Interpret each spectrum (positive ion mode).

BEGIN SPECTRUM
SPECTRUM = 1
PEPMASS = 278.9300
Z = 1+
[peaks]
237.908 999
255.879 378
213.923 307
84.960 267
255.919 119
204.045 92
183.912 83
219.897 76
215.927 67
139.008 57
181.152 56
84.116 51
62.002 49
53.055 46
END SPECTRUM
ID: Reads as inorganic or metal-containing ion. Elutes at 739 s.

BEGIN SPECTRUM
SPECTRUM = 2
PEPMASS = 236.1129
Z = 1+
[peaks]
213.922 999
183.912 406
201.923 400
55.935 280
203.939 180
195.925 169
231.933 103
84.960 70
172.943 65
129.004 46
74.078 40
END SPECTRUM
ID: Reads as inorganic or metal-containing ion. Elutes at 738 s.

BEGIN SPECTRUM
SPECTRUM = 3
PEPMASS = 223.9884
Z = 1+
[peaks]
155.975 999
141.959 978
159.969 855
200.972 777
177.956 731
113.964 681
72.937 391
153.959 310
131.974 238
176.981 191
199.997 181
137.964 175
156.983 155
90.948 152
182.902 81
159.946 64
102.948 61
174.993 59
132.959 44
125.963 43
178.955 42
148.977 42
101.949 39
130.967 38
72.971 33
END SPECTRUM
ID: Reads as inorganic or metal-containing ion. Elutes at 741 s.

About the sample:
Source given for the study: food fermentation metagenome
Instrument: Q Exactive
Preparation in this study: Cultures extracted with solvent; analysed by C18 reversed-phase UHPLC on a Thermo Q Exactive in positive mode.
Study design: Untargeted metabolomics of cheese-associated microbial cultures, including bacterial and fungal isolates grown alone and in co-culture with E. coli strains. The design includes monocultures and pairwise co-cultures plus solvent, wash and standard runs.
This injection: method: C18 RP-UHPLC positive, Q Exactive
Data set: cheese cultures - Jan 2018
